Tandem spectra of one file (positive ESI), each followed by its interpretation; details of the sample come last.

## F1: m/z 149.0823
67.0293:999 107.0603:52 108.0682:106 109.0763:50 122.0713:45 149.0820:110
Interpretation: C7H9N4+; most likely C7H8N4 as [M+H]+. No structure assigned. Confidence 0.80. RT = 7.2 min.
Peak assignments: 67.0293 = C3H3N2+ loss of C4H6N2; 107.0603 = C6H7N2+ loss of CH2N2; 109.0763 = C6H9N2+ loss of CN2; 122.0713 = C6H8N3+ loss of HCN; 149.0820 = C7H9N4+ precursor
Candidates for C7H8N4 [M+H]+, with the chance of each: (2,6-dimethylpyrimidin-4-yl)cyanamide, Cc1cc(NC#N)nc(C)n1 22%; (4,6-Dimethylpyrimidin-2-yl)cyanamide, Cc1cc(C)nc(NC#N)n1 14%; 5,7-dimethyl-[1,2,4]triazolo[1,5-a]pyrimidine, Cc1cc(C)n2ncnc2n1 10%; none of these 54%

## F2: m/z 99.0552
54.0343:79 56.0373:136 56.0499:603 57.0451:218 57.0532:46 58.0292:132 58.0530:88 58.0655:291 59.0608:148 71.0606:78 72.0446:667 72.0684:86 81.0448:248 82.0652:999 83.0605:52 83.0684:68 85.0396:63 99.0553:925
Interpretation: C4H7N2O+; most likely C4H6N2O as [M+H]+. No structure assigned. Confidence 0.90. RT = 7.2 min.
Peak assignments: 54.0343 = C3H4N+ loss of CH3NO; 56.0499 = C3H6N+ loss of HNCO; 57.0451 = C2H5N2+ loss of C2H2O; 58.0292 = C2H4NO+ loss of C2H3N; 71.0606 = C3H7N2+ loss of CO; 72.0446 = C3H6NO+ loss of HCN; 81.0448 = C4H5N2+ loss of H2O; 85.0396 = C3H5N2O+ loss of CH2; 99.0553 = C4H7N2O+ precursor

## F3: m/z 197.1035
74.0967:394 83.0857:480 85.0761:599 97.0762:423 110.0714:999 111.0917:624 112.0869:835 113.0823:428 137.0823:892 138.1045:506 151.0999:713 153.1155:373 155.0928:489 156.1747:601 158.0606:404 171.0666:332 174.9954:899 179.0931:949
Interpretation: Tentative composition C8H13N4O2+. Confidence 0.54. RT = 7.3 min.
Peak assignments: 83.0857 = C6H11+ loss of C2H2N4O2; 85.0761 = C4H9N2+ loss of C4H4N2O2; 97.0762 = C5H9N2+ loss of C3H4N2O2; 110.0714 = C5H8N3+ loss of C3H5NO2; 111.0917 = C6H11N2+ loss of C2H2N2O2; 112.0869 = C5H10N3+ loss of C3H3NO2; 113.0823 = C4H9N4+ loss of C4H4O2; 137.0823 = C6H9N4+ loss of C2H4O2; 155.0928 = C6H11N4O+ loss of C2H2O; 179.0931 = C8H11N4O+ loss of H2O

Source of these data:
Sample origin: Mus musculus
MS platform: Q-Exactive
Preparation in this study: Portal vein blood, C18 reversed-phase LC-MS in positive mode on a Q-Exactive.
Genotype: LDLR knockout
Material: portal vein blood
Treatment: air (control)
Medium: high-fat diet
Latitude and longitude as deposited: 32.84 N, 117.26 W
Method: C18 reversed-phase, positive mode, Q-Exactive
Time: 4 weeks
Title: Mouse Blood Metabolites
Tags: Mouse, Blood
